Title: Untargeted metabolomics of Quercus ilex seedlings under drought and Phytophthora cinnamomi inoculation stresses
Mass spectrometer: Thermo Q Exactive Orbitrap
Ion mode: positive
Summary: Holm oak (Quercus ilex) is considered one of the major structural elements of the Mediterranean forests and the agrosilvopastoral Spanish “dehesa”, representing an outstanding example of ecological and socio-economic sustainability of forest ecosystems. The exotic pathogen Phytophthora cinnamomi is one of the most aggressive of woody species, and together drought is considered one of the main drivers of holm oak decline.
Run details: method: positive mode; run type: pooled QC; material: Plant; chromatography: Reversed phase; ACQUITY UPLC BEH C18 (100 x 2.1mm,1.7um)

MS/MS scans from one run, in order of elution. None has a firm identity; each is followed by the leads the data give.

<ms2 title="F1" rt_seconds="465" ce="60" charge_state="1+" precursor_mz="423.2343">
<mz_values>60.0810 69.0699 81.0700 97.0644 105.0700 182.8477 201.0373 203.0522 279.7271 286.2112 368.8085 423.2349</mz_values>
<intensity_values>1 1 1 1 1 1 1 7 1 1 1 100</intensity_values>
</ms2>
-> Likely formula C21H36O7 ([M+Na]+, ion C21H36NaO7+). (p = 0.87).
Annotated peaks: m/z 423.2349 precursor; m/z 203.0522 C6H12NaO6+; m/z 201.0373 C6H10NaO6+; m/z 105.0700 C8H9+; m/z 97.0644 C6H9O+; m/z 81.0700 C6H9+; m/z 69.0699 C5H9+

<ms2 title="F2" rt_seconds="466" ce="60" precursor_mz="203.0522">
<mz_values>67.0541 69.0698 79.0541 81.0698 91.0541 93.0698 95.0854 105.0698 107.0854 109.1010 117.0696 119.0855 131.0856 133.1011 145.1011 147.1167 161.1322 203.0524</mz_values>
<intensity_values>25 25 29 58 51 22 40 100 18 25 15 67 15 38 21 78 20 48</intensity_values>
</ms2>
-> Likely inorganic or metal-containing ion. A better scan would help confirm this. (p = 0.78) The spectrum may be mixed.

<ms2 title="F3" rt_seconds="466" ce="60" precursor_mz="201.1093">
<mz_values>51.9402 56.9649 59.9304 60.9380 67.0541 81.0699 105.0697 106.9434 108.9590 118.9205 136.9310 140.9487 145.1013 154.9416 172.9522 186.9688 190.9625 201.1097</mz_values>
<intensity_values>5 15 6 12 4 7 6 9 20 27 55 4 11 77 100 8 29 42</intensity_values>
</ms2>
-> Likely inorganic or metal-containing ion. (p = 0.80)

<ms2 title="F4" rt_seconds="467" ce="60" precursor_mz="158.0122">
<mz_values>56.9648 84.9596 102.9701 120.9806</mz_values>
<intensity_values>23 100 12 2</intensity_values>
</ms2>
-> Likely inorganic or metal-containing ion. (p = 0.80)

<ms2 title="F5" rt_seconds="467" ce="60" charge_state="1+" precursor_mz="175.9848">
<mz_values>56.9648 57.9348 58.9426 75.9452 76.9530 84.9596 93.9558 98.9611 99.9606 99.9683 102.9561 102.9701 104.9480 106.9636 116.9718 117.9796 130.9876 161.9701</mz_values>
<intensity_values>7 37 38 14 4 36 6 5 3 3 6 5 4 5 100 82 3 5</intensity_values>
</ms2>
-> Likely inorganic or metal-containing ion. (p = 0.80)

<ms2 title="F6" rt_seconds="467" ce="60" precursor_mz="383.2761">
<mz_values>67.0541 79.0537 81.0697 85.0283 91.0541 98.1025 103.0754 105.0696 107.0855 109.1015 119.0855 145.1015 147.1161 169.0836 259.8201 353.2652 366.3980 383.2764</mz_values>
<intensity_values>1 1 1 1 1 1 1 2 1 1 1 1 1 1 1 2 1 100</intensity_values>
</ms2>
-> Tentative composition C20H40NaO5+. The call may need more than this one scan. (p = 0.83).
Annotated peaks: m/z 383.2764 precursor; m/z 353.2652 C19H38NaO4+ loss of CH2O; m/z 169.0836 C7H14NaO3+; m/z 147.1161 C11H15+; m/z 145.1015 C11H13+; m/z 119.0855 C9H11+; m/z 109.1015 C8H13+; m/z 107.0855 C8H11+; m/z 105.0696 C8H9+; m/z 103.0754 C5H11O2+; m/z 91.0541 C7H7+; m/z 85.0283 C4H5O2+; m/z 81.0697 C6H9+; m/z 79.0537 C6H7+; m/z 67.0541 C5H7+

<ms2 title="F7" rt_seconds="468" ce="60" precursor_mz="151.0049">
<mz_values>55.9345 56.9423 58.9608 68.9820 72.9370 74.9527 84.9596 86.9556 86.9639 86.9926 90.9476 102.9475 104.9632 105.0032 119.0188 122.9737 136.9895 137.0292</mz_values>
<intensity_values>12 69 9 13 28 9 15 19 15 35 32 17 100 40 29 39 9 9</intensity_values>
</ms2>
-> Likely inorganic or metal-containing ion. (p = 0.80)

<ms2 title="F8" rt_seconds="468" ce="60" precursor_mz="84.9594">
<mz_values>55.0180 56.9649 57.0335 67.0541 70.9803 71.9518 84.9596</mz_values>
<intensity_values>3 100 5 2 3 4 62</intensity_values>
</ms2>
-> Likely inorganic or metal-containing ion. (p = 0.80)
